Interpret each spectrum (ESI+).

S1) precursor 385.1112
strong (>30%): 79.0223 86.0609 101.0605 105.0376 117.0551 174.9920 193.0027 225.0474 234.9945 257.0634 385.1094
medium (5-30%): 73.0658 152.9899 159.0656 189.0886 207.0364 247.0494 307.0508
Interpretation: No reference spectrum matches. No formula scored well. Low-mass fragments fit 117.0551 C5H9O3+, 101.0605 C5H9O2+, 86.0609 C4H8NO+, 73.0658 C4H9O+. Observed at 2.4 min.

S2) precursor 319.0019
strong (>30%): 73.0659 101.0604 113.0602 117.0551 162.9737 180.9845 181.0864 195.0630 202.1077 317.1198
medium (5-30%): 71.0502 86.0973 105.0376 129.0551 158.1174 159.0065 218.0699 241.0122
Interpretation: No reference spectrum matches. No formula scored well. Low-mass fragments fit 117.0551 C5H9O3+, 113.0602 C6H9O2+, 101.0604 C5H9O2+, 86.0973 C5H12N+. Observed at 2.6 min.

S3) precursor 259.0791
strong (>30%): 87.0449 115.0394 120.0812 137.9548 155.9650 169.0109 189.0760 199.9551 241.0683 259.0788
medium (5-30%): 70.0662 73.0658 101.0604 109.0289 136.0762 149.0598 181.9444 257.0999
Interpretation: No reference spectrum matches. No formula scored well. Losses from the precursor: H2O to 241.0683. Low-mass fragments fit 136.0762 C8H10NO+, 115.0394 C5H7O3+, 109.0289 C6H5O2+, 101.0604 C5H9O2+, 87.0449 C4H7O2+, 73.0658 C4H9O+. Observed at 2.6 min.

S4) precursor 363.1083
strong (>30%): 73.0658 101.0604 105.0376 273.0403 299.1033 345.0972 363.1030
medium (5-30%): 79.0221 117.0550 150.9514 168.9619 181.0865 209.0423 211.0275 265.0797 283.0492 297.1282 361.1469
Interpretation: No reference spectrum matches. No formula scored well. Low-mass fragments fit 117.0550 C5H9O3+, 101.0604 C5H9O2+, 73.0658 C4H9O+. Observed at 2.6 min.

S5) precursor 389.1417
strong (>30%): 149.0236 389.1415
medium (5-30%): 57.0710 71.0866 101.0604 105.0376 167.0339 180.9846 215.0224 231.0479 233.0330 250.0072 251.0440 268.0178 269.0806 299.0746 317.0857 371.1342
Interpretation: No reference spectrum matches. No formula scored well. Low-mass fragments fit 101.0604 C5H9O2+. Observed at 2.6 min.

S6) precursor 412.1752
strong (>30%): 315.1592 [C19H23O4+ loss of C4H3NO2] 380.1485
medium (5-30%): 70.0659 [C4H8N+] 72.0818 [C4H10N+] 73.0655 [C4H9O+] 79.0223 101.0604 [C5H9O2+] 117.0550 [C5H9O3+] 165.9374 204.9654 211.0280 223.9803 229.0377 [C12H7NO4+•] 269.1534 [C18H21O2+] 287.1642 [C18H23O3+] 335.9946 379.1714 385.0891
Interpretation: Ion C23H26NO6+, likely [M+H]+ of C23H25NO6; structure open. (p = 0.74). Observed at 2.7 min.

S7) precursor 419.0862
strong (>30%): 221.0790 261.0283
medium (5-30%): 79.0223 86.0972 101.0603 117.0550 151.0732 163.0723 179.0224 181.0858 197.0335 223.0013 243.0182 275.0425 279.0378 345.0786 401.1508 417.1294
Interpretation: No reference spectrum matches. No formula scored well. Low-mass fragments fit 117.0550 C5H9O3+, 101.0603 C5H9O2+, 86.0972 C5H12N+. Observed at 2.7 min.

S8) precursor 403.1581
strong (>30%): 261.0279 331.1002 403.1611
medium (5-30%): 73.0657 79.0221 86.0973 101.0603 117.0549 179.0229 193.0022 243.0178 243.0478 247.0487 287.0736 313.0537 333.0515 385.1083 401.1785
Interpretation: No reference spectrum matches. No formula scored well. Low-mass fragments fit 117.0549 C5H9O3+, 101.0603 C5H9O2+, 86.0973 C5H12N+, 73.0657 C4H9O+. Observed at 2.7 min.

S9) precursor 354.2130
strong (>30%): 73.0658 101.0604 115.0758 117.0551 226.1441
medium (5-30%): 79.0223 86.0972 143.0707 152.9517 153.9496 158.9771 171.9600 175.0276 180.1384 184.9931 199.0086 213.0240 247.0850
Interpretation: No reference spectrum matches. Formula candidates: C15H32NO8+ (45% of fragment height). Low-mass fragments fit 143.0707 C7H11O3+, 117.0551 C5H9O3+, 115.0758 C6H11O2+, 101.0604 C5H9O2+, 86.0972 C5H12N+. Observed at 2.7 min.

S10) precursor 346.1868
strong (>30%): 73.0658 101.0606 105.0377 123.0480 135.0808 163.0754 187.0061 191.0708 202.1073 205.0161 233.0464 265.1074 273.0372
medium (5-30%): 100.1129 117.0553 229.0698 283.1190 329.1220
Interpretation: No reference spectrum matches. No formula scored well. Low-mass fragments fit 135.0808 C9H11O+, 117.0553 C5H9O3+, 101.0606 C5H9O2+, 100.1129 C6H14N+, 73.0658 C4H9O+. Observed at 2.8 min.

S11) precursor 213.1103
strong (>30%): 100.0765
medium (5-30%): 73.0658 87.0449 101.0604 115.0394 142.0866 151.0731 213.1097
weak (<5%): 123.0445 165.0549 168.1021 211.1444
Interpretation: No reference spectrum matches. No formula scored well. Low-mass fragments fit 142.0866 C7H12NO2+, 101.0604 C5H9O2+, 87.0449 C4H7O2+, 73.0658 C4H9O+. Observed at 2.8 min.

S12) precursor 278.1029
strong (>30%): 73.0658 [C4H9O+] 79.0222 109.0653 [C7H9O+] 113.0602 [C6H9O2+] 120.0812 [C8H10N+] 136.0760 [C8H10NO+] 189.0553 [C11H9O3+ loss of C3H7NO2] 231.1123 250.1073 [C13H16NO4+ loss of CO] 261.0745
medium (5-30%): 83.0500 [C5H7O+] 84.0451 [C4H6NO+] 85.0292 [C4H5O2+] 101.0604 [C5H9O2+] 117.0551 [C5H9O3+] 149.0235 [C8H5O3+] 188.0556 [C7H10NO5+ loss of C7H6] 260.0905
Interpretation: Ion formula probably C14H16NO5+. A better scan would help confirm this. (p = 0.85). Observed at 2.8 min.

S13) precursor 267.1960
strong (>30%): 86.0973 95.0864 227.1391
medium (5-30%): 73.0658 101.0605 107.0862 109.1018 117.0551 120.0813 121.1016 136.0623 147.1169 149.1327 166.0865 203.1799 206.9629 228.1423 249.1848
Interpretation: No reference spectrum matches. No formula scored well. Low-mass fragments fit 149.1327 C11H17+, 147.1169 C11H15+, 121.1016 C9H13+, 117.0551 C5H9O3+, 109.1018 C8H13+, 107.0862 C8H11+, 101.0605 C5H9O2+, 95.0864 C7H11+, 86.0973 C5H12N+. Observed at 2.9 min.

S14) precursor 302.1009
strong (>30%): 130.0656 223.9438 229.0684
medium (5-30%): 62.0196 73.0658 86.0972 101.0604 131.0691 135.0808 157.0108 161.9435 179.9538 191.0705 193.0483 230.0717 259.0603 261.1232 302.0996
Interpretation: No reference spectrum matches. No formula scored well. Low-mass fragments fit 135.0808 C9H11O+, 130.0656 C9H8N+, 101.0604 C5H9O2+, 86.0972 C5H12N+, 73.0658 C4H9O+. Observed at 2.9 min.

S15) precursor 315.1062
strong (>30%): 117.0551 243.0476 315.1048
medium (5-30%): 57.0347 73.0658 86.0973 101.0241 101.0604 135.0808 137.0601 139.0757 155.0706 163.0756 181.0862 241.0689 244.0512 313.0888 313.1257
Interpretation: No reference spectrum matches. No formula scored well. Losses from the precursor: C6H8O6 to 139.0757. Low-mass fragments fit 135.0808 C9H11O+, 117.0551 C5H9O3+, 101.0604 C5H9O2+, 101.0241 C4H5O3+, 86.0973 C5H12N+, 73.0658 C4H9O+. Observed at 3.0 min.

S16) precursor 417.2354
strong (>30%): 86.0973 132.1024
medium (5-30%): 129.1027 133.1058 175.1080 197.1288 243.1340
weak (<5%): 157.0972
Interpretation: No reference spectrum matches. Formula candidates: C21H34N2NaO5+ (84% of fragment height). Low-mass fragments fit 132.1024 C6H14NO2+, 129.1027 C6H13N2O+, 86.0973 C5H12N+. Observed at 3.0 min.

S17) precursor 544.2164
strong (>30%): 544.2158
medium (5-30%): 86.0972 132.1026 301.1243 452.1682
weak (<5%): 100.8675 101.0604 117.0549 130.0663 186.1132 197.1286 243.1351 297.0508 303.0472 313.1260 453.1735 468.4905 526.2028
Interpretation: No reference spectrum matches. No formula scored well. Low-mass fragments fit 132.1026 C6H14NO2+, 130.0663 C9H8N+, 117.0549 C5H9O3+, 101.0604 C5H9O2+, 86.0972 C5H12N+. Observed at 3.0 min.

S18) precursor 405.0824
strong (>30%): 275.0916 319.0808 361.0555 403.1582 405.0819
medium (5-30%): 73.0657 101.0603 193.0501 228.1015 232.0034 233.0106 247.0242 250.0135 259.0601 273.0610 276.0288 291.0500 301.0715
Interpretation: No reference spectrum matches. No formula scored well. Low-mass fragments fit 101.0603 C5H9O2+, 73.0657 C4H9O+. Observed at 3.1 min.

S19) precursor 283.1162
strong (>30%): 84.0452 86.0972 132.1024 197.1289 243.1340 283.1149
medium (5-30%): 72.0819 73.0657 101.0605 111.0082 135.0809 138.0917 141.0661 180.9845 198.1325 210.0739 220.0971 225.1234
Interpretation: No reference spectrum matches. No formula scored well. Low-mass fragments fit 141.0661 C6H9N2O2+, 138.0917 C8H12NO+, 135.0809 C9H11O+, 132.1024 C6H14NO2+, 111.0082 C5H3O3+, 101.0605 C5H9O2+, 86.0972 C5H12N+, 84.0452 C4H6NO+, 73.0657 C4H9O+. Observed at 3.1 min.

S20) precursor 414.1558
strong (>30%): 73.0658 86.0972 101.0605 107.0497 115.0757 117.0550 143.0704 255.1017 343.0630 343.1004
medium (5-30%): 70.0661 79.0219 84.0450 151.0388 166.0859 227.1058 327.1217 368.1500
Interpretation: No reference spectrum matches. No formula scored well. Low-mass fragments fit 117.0550 C5H9O3+, 115.0757 C6H11O2+, 107.0497 C7H7O+, 101.0605 C5H9O2+, 86.0972 C5H12N+, 84.0450 C4H6NO+, 73.0658 C4H9O+, 70.0661 C4H8N+. Observed at 3.2 min.

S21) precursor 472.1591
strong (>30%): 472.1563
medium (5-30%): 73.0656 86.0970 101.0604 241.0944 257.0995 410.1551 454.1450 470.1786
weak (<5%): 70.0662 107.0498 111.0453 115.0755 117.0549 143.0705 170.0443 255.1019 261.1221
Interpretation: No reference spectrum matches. No formula scored well. Low-mass fragments fit 117.0549 C5H9O3+, 107.0498 C7H7O+, 101.0604 C5H9O2+, 86.0970 C5H12N+, 73.0656 C4H9O+, 70.0662 C4H8N+. Observed at 3.2 min.

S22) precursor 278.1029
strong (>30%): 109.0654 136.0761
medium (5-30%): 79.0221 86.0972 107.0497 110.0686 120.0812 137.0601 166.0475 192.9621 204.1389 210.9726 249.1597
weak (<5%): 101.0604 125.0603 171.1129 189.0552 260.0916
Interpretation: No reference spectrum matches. Formula candidates: C14H16NO5+ (66% of fragment height). Top candidate: [M+H]+ of C14H15NO5. Assuming C14H16NO5+: main product ions: 260.0916 C14H14NO4+, 189.0552 C11H9O3+, 137.0601 C8H9O2+, 136.0761 C8H10NO+, 125.0603 C7H9O2+, 120.0812 C8H10N+, 109.0654 C7H9O+, 107.0497 C7H7O+, 101.0604 C5H9O2+. Observed at 3.2 min.

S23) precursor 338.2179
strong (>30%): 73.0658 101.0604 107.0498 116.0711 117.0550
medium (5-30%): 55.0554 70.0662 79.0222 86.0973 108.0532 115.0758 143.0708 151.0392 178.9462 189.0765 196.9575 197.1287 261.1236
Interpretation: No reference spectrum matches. Formula candidates: C15H32NO7+ (71% of fragment height). Low-mass fragments fit 117.0550 C5H9O3+, 116.0711 C5H10NO2+, 115.0758 C6H11O2+, 107.0498 C7H7O+, 101.0604 C5H9O2+, 86.0973 C5H12N+, 73.0658 C4H9O+, 70.0662 C4H8N+. Observed at 3.3 min.

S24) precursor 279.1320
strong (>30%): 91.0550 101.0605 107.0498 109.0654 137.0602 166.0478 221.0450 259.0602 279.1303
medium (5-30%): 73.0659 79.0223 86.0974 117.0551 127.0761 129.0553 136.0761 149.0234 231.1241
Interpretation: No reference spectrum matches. No formula scored well. Low-mass fragments fit 136.0761 C8H10NO+, 129.0553 C6H9O3+, 127.0761 C7H11O2+, 117.0551 C5H9O3+, 109.0654 C7H9O+, 107.0498 C7H7O+, 101.0605 C5H9O2+, 91.0550 C7H7+, 86.0974 C5H12N+. Observed at 3.4 min.

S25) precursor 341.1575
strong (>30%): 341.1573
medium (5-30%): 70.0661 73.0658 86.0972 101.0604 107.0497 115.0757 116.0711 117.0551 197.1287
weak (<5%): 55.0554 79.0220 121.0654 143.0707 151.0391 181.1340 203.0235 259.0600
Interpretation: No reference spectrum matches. No formula scored well. Low-mass fragments fit 143.0707 C7H11O3+, 121.0654 C8H9O+, 117.0551 C5H9O3+, 116.0711 C5H10NO2+, 115.0757 C6H11O2+, 107.0497 C7H7O+, 101.0604 C5H9O2+, 86.0972 C5H12N+, 73.0658 C4H9O+, 70.0661 C4H8N+. Observed at 3.4 min.

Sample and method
Organism or sample type: Fusarium fujikuroi
Acquired on: Q Exactive
Sample: material: culture extract; medium: low-nitrogen ICI medium (6 mM NH4NO3); treatment: unconditioned medium control
Data set: Fusarium
Accession: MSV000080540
